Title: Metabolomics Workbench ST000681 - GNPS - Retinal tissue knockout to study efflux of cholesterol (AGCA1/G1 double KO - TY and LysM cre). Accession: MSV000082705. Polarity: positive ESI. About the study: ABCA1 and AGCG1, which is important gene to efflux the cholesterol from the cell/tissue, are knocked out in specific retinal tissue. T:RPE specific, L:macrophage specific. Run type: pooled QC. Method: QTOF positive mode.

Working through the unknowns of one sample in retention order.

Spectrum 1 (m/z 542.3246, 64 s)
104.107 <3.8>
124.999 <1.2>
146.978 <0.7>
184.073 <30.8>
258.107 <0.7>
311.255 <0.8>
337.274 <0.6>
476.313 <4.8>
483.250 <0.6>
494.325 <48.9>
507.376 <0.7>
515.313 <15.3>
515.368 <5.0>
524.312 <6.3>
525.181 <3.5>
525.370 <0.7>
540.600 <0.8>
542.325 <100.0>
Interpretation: Tentatively the lipid LPC 18:2 (C26H50NO7P, [M+Na]+). Another ion of the same compound would help confirm this.
Fragment ions: 542.325 C26H50NNaO7P+ precursor | 524.312 C26H48NNaO6P+ (loss of H2O) | 515.313 C25H49NaO7P+ (loss of HCN) | 494.325 C24H49NO7P+ (loss of C2HNa) | 104.107 C5H14NO+

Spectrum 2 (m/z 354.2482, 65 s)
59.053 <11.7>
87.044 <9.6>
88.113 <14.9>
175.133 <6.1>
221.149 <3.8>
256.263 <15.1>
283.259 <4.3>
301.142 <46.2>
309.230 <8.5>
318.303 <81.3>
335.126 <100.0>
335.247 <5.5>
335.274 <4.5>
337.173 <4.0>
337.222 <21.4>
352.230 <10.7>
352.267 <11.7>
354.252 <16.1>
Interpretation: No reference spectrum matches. Formula: undetermined. Neutral losses: NH3 to 337.222. Fragments with one fitting formula: 87.044 C4H7O2+.

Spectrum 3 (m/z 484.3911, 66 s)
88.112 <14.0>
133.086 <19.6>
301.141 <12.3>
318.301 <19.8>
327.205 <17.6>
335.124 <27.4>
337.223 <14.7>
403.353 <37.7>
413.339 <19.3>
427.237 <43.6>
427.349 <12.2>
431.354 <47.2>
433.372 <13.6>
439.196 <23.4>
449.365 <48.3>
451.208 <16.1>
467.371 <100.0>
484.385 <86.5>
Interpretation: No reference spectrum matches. Formula: undetermined. Fragments with one fitting formula: 88.112 C5H14N+.

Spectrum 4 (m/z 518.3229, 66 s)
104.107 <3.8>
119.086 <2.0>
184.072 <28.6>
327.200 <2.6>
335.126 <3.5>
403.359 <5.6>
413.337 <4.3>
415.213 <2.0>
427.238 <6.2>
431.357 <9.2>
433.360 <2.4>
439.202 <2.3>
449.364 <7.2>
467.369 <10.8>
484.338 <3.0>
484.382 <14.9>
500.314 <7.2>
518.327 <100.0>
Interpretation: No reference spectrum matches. Formula: undetermined. Fragments with one fitting formula: 119.086 C9H11+, 104.107 C5H14NO+.

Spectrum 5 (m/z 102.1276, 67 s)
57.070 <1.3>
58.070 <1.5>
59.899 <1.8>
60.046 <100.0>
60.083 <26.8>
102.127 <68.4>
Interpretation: Best ion formula, uncertain: C6H16N+. Some main peaks are unassigned, so the spectrum may be mixed.

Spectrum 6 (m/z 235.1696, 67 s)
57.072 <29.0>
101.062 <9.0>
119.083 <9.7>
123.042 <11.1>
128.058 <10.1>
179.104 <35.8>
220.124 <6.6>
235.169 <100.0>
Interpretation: Best ion formula, uncertain: C15H23O2+. This spectrum alone may not be enough to confirm it.

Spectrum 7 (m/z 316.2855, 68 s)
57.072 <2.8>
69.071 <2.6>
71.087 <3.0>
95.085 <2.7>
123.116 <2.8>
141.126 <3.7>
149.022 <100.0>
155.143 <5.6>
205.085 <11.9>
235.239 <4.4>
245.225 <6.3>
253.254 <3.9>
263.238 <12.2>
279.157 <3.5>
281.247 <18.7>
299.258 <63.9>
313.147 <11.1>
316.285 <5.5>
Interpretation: Likely formula C18H34O3 ([M+NH4]+, ion C18H38NO3+).

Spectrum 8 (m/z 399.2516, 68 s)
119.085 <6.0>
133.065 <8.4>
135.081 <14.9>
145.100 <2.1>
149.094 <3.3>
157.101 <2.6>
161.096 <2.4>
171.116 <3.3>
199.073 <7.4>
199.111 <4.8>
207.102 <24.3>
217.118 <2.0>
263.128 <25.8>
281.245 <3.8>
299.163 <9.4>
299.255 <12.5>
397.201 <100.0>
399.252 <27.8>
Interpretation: Best ion formula, uncertain: C18H40O7P+. A better scan would help confirm this. Some main peaks are unassigned, so the spectrum may be mixed.

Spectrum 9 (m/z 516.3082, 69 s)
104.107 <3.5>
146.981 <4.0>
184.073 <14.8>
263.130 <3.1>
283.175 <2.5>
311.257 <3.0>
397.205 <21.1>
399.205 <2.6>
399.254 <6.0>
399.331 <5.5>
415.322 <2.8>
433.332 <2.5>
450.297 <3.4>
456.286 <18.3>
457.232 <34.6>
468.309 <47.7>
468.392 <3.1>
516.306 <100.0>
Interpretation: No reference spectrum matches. Formula candidates: C24H48NNaO7P+, score 0.23. Neutral losses: C3H9N to 457.232, C2H4O2 to 456.286. Fragments with one fitting formula: 104.107 C5H14NO+.

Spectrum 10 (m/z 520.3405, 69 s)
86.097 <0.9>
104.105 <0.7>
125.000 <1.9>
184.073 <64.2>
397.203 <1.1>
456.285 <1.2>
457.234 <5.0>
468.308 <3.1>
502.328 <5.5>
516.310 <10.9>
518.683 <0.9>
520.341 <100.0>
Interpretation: Likely formula C26H50NO7P ([M+H]+, ion C26H51NO7P+). Class: Glycerophospholipids.
Fragment ions: 520.341 C26H51NO7P+ precursor | 502.328 C26H49NO6P+ (loss of H2O) | 468.308 C22H47NO7P+ (loss of C4H4) | 184.073 C5H15NO4P+

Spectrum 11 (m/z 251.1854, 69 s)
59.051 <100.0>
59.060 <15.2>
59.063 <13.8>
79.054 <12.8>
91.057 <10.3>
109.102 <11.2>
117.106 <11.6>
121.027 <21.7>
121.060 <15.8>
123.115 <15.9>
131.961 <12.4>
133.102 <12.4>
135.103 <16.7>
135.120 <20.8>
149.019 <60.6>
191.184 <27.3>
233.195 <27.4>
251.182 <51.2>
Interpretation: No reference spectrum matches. Formula: undetermined. Fragments with one fitting formula: 59.060 C2H7N2+.

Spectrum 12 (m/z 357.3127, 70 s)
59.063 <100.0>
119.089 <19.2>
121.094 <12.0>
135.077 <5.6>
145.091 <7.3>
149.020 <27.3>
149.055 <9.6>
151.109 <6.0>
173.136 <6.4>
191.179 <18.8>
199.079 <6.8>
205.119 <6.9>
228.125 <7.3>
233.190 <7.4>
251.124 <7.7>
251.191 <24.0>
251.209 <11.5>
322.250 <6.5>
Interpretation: Composition C20H41N2O3+; not identified further. Another ion of the same compound would help confirm this. Some main peaks are unassigned, so the spectrum may be mixed.

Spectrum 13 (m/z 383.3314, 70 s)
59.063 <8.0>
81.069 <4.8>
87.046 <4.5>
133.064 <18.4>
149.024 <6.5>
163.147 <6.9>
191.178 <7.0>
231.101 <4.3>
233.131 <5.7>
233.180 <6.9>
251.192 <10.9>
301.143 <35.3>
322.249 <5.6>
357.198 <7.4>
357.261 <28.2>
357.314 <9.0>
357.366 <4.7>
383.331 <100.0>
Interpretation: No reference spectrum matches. Formula: undetermined. Fragments with one fitting formula: 163.147 C12H19+, 81.069 C6H9+.

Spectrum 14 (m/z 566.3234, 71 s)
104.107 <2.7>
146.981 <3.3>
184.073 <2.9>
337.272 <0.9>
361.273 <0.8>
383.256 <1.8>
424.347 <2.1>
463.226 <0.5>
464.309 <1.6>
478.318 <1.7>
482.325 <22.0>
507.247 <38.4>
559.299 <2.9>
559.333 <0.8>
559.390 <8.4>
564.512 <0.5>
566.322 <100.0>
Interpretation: Tentatively the lipid LPC 20:4 (C28H50NO7P, [M+Na]+).
Fragment ions: 566.322 C28H50NNaO7P+ precursor | 507.247 C25H41NaO7P+ (loss of C3H9N) | 146.981 C2H5NaO4P+ | 104.107 C5H14NO+

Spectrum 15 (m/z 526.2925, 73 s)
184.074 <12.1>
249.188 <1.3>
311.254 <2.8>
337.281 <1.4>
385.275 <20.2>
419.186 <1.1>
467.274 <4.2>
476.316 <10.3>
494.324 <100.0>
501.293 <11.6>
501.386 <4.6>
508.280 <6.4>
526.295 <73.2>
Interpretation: Best ion formula, uncertain: C27H45NO7P+. Some main peaks are unassigned, so the spectrum may be mixed.

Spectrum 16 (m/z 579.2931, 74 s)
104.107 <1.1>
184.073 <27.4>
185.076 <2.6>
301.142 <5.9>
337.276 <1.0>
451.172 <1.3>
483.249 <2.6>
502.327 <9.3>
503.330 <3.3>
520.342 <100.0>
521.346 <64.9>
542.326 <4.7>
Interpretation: Best ion formula, uncertain: C32H44NaO8+. This spectrum alone may not be enough to confirm it. Some main peaks are unassigned, so the spectrum may be mixed.

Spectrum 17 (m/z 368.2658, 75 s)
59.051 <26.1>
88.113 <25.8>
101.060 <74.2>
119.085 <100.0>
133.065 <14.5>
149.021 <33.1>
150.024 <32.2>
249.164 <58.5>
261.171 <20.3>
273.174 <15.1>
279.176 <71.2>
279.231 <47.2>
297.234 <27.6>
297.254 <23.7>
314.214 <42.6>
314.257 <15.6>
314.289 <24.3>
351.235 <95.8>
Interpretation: Best ion formula, uncertain: C17H38NO7+. This spectrum alone may not be enough to confirm it.

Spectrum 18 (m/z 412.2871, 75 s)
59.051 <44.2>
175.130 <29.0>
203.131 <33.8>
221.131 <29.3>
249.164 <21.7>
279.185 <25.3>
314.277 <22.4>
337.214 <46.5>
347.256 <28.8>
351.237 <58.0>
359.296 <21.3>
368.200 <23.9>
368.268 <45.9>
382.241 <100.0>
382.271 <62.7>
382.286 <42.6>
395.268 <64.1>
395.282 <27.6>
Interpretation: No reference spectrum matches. Formula: undetermined.

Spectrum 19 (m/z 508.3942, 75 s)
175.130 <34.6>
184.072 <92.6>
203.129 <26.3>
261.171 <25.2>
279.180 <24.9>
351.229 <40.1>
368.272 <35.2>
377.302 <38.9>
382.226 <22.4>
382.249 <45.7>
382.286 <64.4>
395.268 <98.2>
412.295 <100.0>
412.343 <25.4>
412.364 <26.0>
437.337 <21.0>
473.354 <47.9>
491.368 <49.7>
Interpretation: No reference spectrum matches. Formula: undetermined. Neutral losses: H2O + NH3 to 473.354.

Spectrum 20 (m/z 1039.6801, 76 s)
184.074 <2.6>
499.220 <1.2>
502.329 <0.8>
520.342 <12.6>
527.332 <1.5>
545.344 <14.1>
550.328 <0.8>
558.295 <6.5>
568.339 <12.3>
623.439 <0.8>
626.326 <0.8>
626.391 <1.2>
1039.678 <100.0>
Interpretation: Best ion formula, uncertain: C52H101N2O14P2+. Another ion of the same compound would help confirm this.

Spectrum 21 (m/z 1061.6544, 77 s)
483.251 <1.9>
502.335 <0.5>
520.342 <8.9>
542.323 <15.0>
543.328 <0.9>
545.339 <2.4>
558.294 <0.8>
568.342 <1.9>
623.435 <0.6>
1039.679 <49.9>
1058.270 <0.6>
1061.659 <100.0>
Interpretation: Composition C52H100N2NaO14P2+; not identified further. Another ion of the same compound would help confirm this.

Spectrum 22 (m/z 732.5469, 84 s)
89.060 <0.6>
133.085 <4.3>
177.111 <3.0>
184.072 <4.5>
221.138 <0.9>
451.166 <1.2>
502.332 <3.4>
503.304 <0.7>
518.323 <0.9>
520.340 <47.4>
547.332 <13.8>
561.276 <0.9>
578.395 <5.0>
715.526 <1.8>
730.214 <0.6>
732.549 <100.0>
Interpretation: Best ion formula, uncertain: C36H78NO13+. This spectrum alone may not be enough to confirm it.

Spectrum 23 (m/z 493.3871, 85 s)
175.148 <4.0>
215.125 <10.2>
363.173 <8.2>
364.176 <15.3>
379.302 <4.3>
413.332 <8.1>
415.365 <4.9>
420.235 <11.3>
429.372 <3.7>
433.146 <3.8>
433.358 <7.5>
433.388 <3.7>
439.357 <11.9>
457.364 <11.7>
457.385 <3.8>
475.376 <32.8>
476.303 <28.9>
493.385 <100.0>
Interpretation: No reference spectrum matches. Formula: undetermined. Neutral losses: H2O to 475.376, 2 H2O to 457.364, CH2O2 + H2O to 429.372.

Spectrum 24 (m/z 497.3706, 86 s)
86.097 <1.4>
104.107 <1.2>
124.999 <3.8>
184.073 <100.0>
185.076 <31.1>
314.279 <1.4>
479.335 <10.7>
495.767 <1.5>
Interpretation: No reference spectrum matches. Formula candidates: C24H54N2O6P+, score 0.13.

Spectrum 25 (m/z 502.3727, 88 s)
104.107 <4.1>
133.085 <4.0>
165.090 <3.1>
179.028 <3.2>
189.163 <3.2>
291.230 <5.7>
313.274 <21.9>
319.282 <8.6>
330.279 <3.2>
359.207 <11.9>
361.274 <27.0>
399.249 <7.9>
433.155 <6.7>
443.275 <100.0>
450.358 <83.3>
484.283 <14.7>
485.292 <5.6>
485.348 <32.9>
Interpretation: Best ion formula, uncertain: C27H52NO7+.
